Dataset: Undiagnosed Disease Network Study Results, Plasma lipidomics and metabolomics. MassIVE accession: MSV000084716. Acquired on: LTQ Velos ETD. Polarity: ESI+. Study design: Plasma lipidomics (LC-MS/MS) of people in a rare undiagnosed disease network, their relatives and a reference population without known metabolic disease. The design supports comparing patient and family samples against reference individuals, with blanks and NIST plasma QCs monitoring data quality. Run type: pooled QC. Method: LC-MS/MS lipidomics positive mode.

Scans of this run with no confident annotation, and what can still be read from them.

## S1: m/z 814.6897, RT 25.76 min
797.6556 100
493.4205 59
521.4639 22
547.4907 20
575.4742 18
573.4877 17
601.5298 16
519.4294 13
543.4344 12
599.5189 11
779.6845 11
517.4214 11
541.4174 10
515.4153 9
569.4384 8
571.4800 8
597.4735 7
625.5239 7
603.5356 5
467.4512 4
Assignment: Best ion formula, uncertain: C51H92NO6+.

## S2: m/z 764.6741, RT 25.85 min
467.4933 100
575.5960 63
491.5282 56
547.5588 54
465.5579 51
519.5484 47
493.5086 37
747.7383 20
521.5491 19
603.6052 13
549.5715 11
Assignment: The ion is C47H90NO6+. This scan alone may not settle the call.

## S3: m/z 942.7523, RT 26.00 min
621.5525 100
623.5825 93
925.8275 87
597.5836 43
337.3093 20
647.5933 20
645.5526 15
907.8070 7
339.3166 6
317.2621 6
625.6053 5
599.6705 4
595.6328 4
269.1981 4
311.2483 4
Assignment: Best ion formula, uncertain: C61H100NO6+.

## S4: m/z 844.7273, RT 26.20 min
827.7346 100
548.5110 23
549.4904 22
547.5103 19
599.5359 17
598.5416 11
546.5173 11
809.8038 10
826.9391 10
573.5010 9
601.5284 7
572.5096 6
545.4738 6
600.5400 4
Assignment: Best ion formula, uncertain: C53H96NO6+. What was isolated is the M+2 isotope of that ion.

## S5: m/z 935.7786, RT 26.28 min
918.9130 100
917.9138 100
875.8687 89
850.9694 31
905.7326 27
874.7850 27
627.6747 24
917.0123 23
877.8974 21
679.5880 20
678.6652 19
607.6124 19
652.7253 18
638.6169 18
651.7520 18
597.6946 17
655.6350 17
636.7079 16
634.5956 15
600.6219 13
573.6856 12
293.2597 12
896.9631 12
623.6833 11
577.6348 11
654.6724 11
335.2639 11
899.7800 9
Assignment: Best ion formula, uncertain: C59H103N2O6+. This ion alone may not settle the call.

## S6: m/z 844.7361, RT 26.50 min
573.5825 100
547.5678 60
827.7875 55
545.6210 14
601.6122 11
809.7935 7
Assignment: The ion is C53H98NO6+. Class: Glycerolipids. This scan alone may not settle the call.

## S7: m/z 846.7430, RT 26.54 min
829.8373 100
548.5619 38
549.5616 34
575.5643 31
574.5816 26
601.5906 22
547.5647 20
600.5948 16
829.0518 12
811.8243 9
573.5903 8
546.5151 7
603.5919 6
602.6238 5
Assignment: Best ion formula, uncertain: C53H98NO6+. What was isolated is the M+2 isotope of that ion.

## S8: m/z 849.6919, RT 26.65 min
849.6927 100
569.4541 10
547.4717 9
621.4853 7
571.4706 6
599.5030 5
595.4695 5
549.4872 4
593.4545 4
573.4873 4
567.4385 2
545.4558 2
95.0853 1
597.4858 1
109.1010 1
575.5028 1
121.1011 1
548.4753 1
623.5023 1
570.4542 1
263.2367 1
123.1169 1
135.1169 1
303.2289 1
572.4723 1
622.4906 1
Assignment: Best ion formula, uncertain: C53H94NaO6+.
Assigned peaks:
  95.0853: C7H11+
  109.1010: C8H13+
  121.1011: C9H13+
  123.1169: C9H15+
  135.1169: C10H15+
  263.2367: C18H31O+
  303.2289: C18H32NaO2+
  545.4558: C35H61O4+
  547.4717: C35H63O4+
  549.4872: C35H65O4+
  567.4385: C35H60NaO4+
  569.4541: C35H62NaO4+
  573.4873: C37H65O4+
  575.5028: C37H67O4+
  593.4545: C37H62NaO4+
  595.4695: C37H64NaO4+
  599.5030: C39H67O4+
  621.4853: C39H66NaO4+
  849.6927: precursor
